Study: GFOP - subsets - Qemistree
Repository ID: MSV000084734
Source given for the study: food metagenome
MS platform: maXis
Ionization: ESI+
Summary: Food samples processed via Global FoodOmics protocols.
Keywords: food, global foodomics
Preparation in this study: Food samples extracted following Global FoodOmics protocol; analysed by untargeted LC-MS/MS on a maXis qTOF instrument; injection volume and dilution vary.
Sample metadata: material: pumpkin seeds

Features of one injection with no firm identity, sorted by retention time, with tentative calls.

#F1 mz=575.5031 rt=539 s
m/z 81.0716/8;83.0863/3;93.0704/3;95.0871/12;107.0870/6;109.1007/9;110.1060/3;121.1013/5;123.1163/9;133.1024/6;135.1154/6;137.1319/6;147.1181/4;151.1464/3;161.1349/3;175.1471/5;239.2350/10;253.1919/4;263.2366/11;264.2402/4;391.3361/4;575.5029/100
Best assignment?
The ion is C37H67O4+. A better scan would help confirm this.

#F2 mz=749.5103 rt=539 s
m/z 148.9978/76 "C2H7NaO4P+";167.0079/7 "C2H9NaO5P+";184.0734/25 "C9H12O4+•";239.2355/6;263.2374/9 "C18H31O+";279.2334/5 "C18H31O2+";313.2736/9;337.2704/6;575.5028/100 "C35H68NaO4+";576.5070/45;577.5065/10;601.5171/28;602.5215/11;603.5183/8;605.5286/6;609.5067/8;621.4786/6;623.4999/48;624.5033/20;625.5076/5;747.4898/8;749.5086/64 "C41H75NaO8P+ precursor"
What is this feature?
Ion C41H75NaO8P+, likely [M+Na]+ of C41H75O8P; structure open. A better scan would help confirm this.
Structure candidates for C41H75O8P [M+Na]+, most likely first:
  CCCCCC=CCC=CCCCCCCCC(=O)OC(COC(=O)CCCCCCCC=CCCCCCCCC)COP(=O)(O)OCC 0.30
  CCCCCC=CCC=CCC=CCCCCCCC(=O)OC(COC(=O)CCCCCCCCCCCCCCC)COP(=O)(O)OCC 0.07
  something else 0.63

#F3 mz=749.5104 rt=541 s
m/z 123.1171/5 "C9H15+";148.9976/75 "C2H7NaO4P+";167.0095/5 "C2H9NaO5P+";184.0734/17 "C9H12O4+•";239.2382/6 "C16H31O+";263.2351/7 "C16H32NaO+";313.2739/7;467.2548/7 "C23H41NaO6P+";575.5037/100 "C35H68NaO4+";576.5061/38;577.5091/10;589.4869/7 "C37H65O5+";601.5208/30;602.5227/15;603.5265/8;604.5291/6;621.4855/7;623.4998/54;624.5042/27;625.5114/6;747.4907/10;749.5084/75 "C41H75NaO8P+ precursor"
Annotation?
Ion C41H75NaO8P+, likely [M+Na]+ of C41H75O8P; structure open. A better scan would help confirm this.
Structure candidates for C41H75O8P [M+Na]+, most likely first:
  CCCCCC=CCC=CCCCCCCCC(=O)OC(COC(=O)CCCCCCCC=CCCCCCCCC)COP(=O)(O)OCC 0.30
  CCCCCC=CCC=CCC=CCCCCCCC(=O)OC(COC(=O)CCCCCCCCCCCCCCC)COP(=O)(O)OCC 0.07
  something else 0.63

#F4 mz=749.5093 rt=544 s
m/z 95.0857/5 "C7H11+";148.9977/100 "C2H7NaO4P+";167.0086/7 "C2H9NaO5P+";184.0728/11;263.2372/6 "C18H31O+";313.2748/8 "C19H37O3+";467.2535/9;469.2699/10 "C23H43NaO6P+";575.5026/68 "C35H68NaO4+";576.5055/29;577.5132/8;601.5189/28 "C37H70NaO4+";602.5220/15;603.5257/8;604.5262/5;605.5294/5;621.4855/5;623.5015/66;624.5030/27;625.5028/4;747.4915/8;749.5094/87 "C41H75NaO8P+ precursor"
Which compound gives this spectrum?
Ion C41H75NaO8P+, likely [M+Na]+ of C41H75O8P; structure open.
Structure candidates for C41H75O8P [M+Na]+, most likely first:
  CCCCCC=CCC=CCCCCCCCC(=O)OC(COC(=O)CCCCCCCC=CCCCCCCCC)COP(=O)(O)OCC 0.30
  CCCCCC=CCC=CCC=CCCCCCCC(=O)OC(COC(=O)CCCCCCCCCCCCCCC)COP(=O)(O)OCC 0.09
  something else 0.61

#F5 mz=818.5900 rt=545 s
m/z 184.0736/100 "C5H15NO4P+";185.0773/7;818.5894/18 "C44H85NO10P+ precursor"
Identity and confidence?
Probably PC 36:2;O2, C44H84NO10P, as [M+H]+.

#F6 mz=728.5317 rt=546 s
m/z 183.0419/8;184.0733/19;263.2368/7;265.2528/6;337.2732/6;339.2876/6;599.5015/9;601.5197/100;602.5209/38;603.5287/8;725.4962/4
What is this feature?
Best ion formula, uncertain: C41H76O8P+. The selected precursor is its M+1 isotope peak.

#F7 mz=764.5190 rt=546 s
m/z 120.9673/17;164.0088/29 "C2H8NNaO4P+";183.0407/6;184.0725/34;195.0044/6 "C3H9NaO6P+";239.2383/7 "C16H31O+";263.2371/6;498.3790/11;499.3728/6;575.5040/100 "C35H68NaO4+";576.5070/70;577.5110/19;601.5209/15;602.5209/6;623.5049/22;624.5012/16;721.4774/16;722.4772/6 "C38H70NNaO8P+";760.6033/8;761.6090/33;762.6207/7;764.5145/27
What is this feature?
Best ion formula, uncertain: C41H76NNaO8P+. Likely class: Glycerophospholipids. A better scan would help confirm this.

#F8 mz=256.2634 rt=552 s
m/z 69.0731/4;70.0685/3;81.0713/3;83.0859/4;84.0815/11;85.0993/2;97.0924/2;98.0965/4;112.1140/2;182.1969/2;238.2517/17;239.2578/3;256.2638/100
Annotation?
The ion is C16H34NO+. A better scan would help confirm this.

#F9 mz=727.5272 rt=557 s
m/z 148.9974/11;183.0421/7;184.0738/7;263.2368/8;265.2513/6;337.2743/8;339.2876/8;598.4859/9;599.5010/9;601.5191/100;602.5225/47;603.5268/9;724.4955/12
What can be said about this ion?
The ion is C41H76O8P+.

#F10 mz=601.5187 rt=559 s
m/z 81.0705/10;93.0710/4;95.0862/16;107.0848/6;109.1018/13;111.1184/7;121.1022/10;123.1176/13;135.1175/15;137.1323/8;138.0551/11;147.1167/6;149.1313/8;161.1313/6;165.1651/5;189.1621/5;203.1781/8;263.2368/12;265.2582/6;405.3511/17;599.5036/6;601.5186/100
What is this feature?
Best ion formula, uncertain: C39H69O4+. This spectrum alone may not be enough to confirm it.

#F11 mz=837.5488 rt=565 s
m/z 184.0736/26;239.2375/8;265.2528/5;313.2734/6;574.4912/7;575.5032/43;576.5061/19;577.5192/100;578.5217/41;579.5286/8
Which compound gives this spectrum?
The ion is C43H82O13P+.

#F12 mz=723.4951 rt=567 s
m/z 148.9976/20 "C2H7NaO4P+";183.0417/8;263.2363/6 "C16H32NaO+";265.2516/5 "C16H34NaO+";337.2743/7 "C21H37O3+";339.2908/6 "C21H39O3+";575.5027/8 "C35H68NaO4+";597.4858/16;598.4894/5;599.5034/12 "C37H68NaO4+";600.5074/4;601.5189/100 "C37H70NaO4+";602.5223/20;723.4924/20 "C39H73NaO8P+ precursor"
What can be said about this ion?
Ion C39H73NaO8P+, likely [M+Na]+ of C39H73O8P; structure open. Likely class: Glycerophospholipids.
Structure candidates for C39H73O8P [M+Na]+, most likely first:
  1-palmitoyl-2-linoleoyl-glycero-3-phosphoethanol, CCCCCC=CCC=CCCCCCCCC(=O)OC(COC(=O)CCCCCCCCCCCCCCC)COP(=O)(O)OCC 0.30
  CCCCCC=CCC=CCCCCCCCC(=O)OCC(COP(=O)(O)OCC)OC(=O)CCCCCCCCCCCCCCC 0.10
  CCCCCCC=CCC=CCCCCCCCC(=O)OC(COC(=O)CCCCCCCCCCCCCC)COP(=O)(O)OCC 0.06
  CCCCCC=CCC=CCCCCCCCC(=O)OC(COC(=O)C(C)CCCCCCCCCCCCC)COP(=O)(O)OCC 0.05
  CCCCCC=CCC=CCCCCCCCCCC(=O)OC(COC(=O)CCCCCCCCCCCCC)COP(=O)(O)OCC 0.03
  something else 0.46

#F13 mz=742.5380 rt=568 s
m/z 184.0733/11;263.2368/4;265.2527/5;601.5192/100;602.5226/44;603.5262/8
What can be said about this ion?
The ion is C41H77NO8P+.

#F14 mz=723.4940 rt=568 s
m/z 148.9979/27 "C2H7NaO4P+";183.0403/7;263.2369/7;265.2534/5 "C18H33O+";337.2736/7 "C19H38NaO3+";339.2906/8 "C21H39O3+";575.5063/10 "C37H67O4+";576.5062/5;597.4859/16;598.4891/7;599.5021/11 "C37H68NaO4+";601.5193/100 "C37H70NaO4+";602.5224/21;723.4928/25 "C39H73NaO8P+ precursor"
What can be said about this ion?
Ion C39H73NaO8P+, likely [M+Na]+ of C39H73O8P; structure open. Likely class: Glycerophospholipids.
Structure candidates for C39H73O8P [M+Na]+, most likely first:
  1-palmitoyl-2-linoleoyl-glycero-3-phosphoethanol, CCCCCC=CCC=CCCCCCCCC(=O)OC(COC(=O)CCCCCCCCCCCCCCC)COP(=O)(O)OCC 0.30
  CCCCCC=CCC=CCCCCCCCC(=O)OCC(COP(=O)(O)OCC)OC(=O)CCCCCCCCCCCCCCC 0.10
  CCCCCCC=CCC=CCCCCCCCC(=O)OC(COC(=O)CCCCCCCCCCCCCC)COP(=O)(O)OCC 0.06
  CCCCCC=CCC=CCCCCCCCC(=O)OC(COC(=O)C(C)CCCCCCCCCCCCC)COP(=O)(O)OCC 0.05
  CCCCCC=CCC=CCCCCCCCCCC(=O)OC(COC(=O)CCCCCCCCCCCCC)COP(=O)(O)OCC 0.03
  something else 0.46

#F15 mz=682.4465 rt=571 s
m/z 95.0867/18 "C7H11+";109.1018/35 "C8H13+";123.1173/18 "C9H15+";133.1017/15 "C10H13+";138.0554/46 "C7H8NO2+";147.1171/16 "C11H15+";161.1328/15 "C12H17+";187.1486/21 "C14H19+";189.1641/62 "C14H21+";201.1642/31 "C15H21+";203.1796/80 "C15H23+";215.1797/17 "C16H23+";217.1945/19;227.1801/14 "C17H23+";297.2576/15;329.2839/18;405.3519/100;406.3556/34;423.3622/61;424.3660/21;527.3885/99;528.3916/39
Best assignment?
Best ion formula, uncertain: C44H60NO5+.

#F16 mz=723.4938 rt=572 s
m/z 109.1015/4 "C8H13+";148.9977/49 "C2H7NaO4P+";167.0093/4 "C2H9NaO5P+";183.0414/7;263.2372/8 "C18H31O+";265.2533/5 "C18H33O+";337.2737/7 "C19H38NaO3+";339.2880/6 "C19H40NaO3+";467.2531/6;575.5037/18 "C35H68NaO4+";576.5086/9;597.4865/31;598.4894/16;599.4999/13;601.5185/100 "C37H70NaO4+";602.5211/21;723.4939/50 "C39H73NaO8P+ precursor"
What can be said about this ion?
Ion C39H73NaO8P+, likely [M+Na]+ of C39H73O8P; structure open. Likely class: Glycerophospholipids.
Structure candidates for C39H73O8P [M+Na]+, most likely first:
  1-palmitoyl-2-linoleoyl-glycero-3-phosphoethanol, CCCCCC=CCC=CCCCCCCCC(=O)OC(COC(=O)CCCCCCCCCCCCCCC)COP(=O)(O)OCC 0.30
  CCCCCC=CCC=CCCCCCCCC(=O)OCC(COP(=O)(O)OCC)OC(=O)CCCCCCCCCCCCCCC 0.10
  CCCCCCC=CCC=CCCCCCCCC(=O)OC(COC(=O)CCCCCCCCCCCCCC)COP(=O)(O)OCC 0.06
  CCCCCC=CCC=CCCCCCCCC(=O)OC(COC(=O)C(C)CCCCCCCCCCCCC)COP(=O)(O)OCC 0.05
  CCCCCC=CCC=CCCCCCCCCCC(=O)OC(COC(=O)CCCCCCCCCCCCC)COP(=O)(O)OCC 0.03
  something else 0.46

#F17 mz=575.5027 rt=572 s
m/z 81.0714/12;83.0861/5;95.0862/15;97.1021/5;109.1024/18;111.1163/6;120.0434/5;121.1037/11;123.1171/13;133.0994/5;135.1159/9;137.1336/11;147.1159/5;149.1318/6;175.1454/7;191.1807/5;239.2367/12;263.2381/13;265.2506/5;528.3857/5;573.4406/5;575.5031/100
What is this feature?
Best ion formula, uncertain: C37H67O4+. This spectrum alone may not be enough to confirm it.

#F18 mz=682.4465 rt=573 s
m/z 95.0866/20 "C7H11+";109.1019/40 "C8H13+";120.0450/17 "C7H6NO+";121.1016/16 "C9H13+";123.1171/20 "C9H15+";133.1016/18 "C10H13+";138.0551/50 "C7H8NO2+";147.1172/19 "C11H15+";161.1328/17 "C12H17+";187.1481/23 "C14H19+";189.1639/60 "C14H21+";201.1640/35 "C15H21+";203.1795/80 "C15H23+";215.1796/19 "C16H23+";217.1949/19;329.2838/17;405.3518/100;406.3550/35;423.3622/56;424.3654/18;527.3884/91;528.3918/36
Annotation?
Best ion formula, uncertain: C44H60NO5+.

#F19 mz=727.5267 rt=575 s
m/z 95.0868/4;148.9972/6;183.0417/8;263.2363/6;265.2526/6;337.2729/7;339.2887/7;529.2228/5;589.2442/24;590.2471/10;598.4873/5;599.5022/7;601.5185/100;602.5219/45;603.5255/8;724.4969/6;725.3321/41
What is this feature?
Best ion formula, uncertain: C41H76O8P+. Another ion of the same compound would help confirm this.

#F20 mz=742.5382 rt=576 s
m/z 184.0735/97 "C5H15NO4P+";185.0773/4;263.2367/4;265.2524/4;308.2950/6;339.2876/4;601.5190/100;602.5227/41;603.5269/9
Which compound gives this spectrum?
The ion is C41H77NO8P+. Likely class: Glycerophospholipids.

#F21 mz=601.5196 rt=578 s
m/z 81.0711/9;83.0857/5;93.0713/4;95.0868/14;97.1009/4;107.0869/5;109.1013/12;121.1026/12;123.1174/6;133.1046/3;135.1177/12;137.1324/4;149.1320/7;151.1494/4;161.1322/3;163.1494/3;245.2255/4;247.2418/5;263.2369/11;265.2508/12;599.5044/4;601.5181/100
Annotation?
Low-mass fragments fit 163.1494 C12H19+, 135.1177 C10H15+, 123.1174 C9H15+, 109.1013 C8H13+, 83.0857 C6H11+.

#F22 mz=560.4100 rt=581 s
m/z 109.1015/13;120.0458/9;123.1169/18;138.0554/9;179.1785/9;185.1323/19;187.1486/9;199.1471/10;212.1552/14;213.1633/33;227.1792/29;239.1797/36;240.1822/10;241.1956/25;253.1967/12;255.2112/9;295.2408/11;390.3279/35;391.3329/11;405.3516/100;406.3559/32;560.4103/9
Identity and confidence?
Low-mass fragments fit 138.0554 C7H8NO2+, 109.1015 C8H13+.
